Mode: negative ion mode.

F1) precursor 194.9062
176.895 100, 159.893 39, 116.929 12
Likely inorganic or metal-containing ion. Retention 0.1 min.

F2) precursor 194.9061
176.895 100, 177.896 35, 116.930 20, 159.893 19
Likely inorganic or metal-containing ion. Retention 0.1 min.

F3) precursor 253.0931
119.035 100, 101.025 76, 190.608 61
Ion formula C9H17O8-; adduct and structure open. This scan alone may not settle the call. Retention 0.4 min.
Structure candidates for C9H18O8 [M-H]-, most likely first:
- OCC(O)COC1OC(CO)C(O)C(O)C1O 0.39
- 2-(alpha-galactosyl)glycerol, OCC(CO)OC1OC(CO)C(O)C(O)C1O 0.15
- 1-O-glyceryl beta-galactofuranoside, OCC(O)COC1OC(C(O)CO)C(O)C1O 0.04
- other 0.42
Peak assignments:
- m/z 119.035 C4H7O4-
- m/z 101.025 C4H5O3-

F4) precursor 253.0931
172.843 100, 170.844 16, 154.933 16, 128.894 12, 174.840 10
Ion formula probably C9H17O8-. Much of the strong signal is not assigned to this ion. Retention 0.5 min.

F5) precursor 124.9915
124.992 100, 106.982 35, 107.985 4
C2H5O4S-; most likely C2H6O4S as [M-H]-. No structure assigned. Retention 0.5 min.
Structure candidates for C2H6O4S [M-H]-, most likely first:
- Isethionic acid, O=S(=O)(O)CCO 0.21
- 1-sulfanylethane-1,1,2,2-tetrol, OC(O)C(O)(O)S 0.05
- other 0.74
Peak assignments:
- m/z 124.992 precursor
- m/z 106.982 C2H3O3S-

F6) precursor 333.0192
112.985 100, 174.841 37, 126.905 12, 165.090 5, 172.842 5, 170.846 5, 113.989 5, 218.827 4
Likely inorganic or metal-containing ion. Retention 0.5 min.

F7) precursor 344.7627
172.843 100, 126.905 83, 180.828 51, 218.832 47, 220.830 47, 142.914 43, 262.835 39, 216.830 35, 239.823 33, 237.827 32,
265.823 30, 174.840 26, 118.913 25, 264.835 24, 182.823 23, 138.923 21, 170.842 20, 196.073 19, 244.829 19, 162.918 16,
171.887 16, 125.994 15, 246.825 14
Likely inorganic or metal-containing ion. Retention 0.5 min.

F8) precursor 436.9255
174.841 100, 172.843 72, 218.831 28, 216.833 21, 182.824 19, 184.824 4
Likely inorganic or metal-containing ion. This scan alone may not settle the call. Retention 0.5 min.

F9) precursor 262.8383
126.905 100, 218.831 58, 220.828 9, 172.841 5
Likely inorganic or metal-containing ion. Retention 0.5 min.

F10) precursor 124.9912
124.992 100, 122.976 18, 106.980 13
C2H5O4S-; most likely C2H6O4S as [M-H]-. No structure assigned. Retention 0.5 min.

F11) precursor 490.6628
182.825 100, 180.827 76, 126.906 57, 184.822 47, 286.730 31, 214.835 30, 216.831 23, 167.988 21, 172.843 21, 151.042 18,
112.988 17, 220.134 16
Likely inorganic or metal-containing ion. Retention 0.5 min.

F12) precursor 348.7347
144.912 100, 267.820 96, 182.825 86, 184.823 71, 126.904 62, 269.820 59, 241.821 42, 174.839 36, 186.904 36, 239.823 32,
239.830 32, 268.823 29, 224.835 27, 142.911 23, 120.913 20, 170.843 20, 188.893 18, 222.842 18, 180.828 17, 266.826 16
Likely inorganic or metal-containing ion. Retention 0.5 min.

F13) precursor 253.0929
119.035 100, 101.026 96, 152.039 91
C9H17O8-; most likely C9H18O8 as [M-H]-. No structure assigned. Retention 0.6 min.

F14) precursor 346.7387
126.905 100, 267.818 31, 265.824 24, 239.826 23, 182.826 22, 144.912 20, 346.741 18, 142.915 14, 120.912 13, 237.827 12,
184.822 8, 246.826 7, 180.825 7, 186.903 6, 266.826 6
Likely inorganic or metal-containing ion. Retention 0.6 min.

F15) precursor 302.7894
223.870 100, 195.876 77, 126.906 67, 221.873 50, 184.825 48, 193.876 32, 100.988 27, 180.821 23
Likely inorganic or metal-containing ion. This scan alone may not settle the call. Retention 0.6 min.

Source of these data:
Sample origin: Asparagopsis taxiformis
Instrument: Bruker timsTOF
Time: Winter
Material: gametophyte thalli
Sampling year: 2022
Sample: site: Shikmona; chromatography: Reversed phase; Phenomenex Kinetex C18 (50 x 2.1mm,1.7um); month: 12
Title: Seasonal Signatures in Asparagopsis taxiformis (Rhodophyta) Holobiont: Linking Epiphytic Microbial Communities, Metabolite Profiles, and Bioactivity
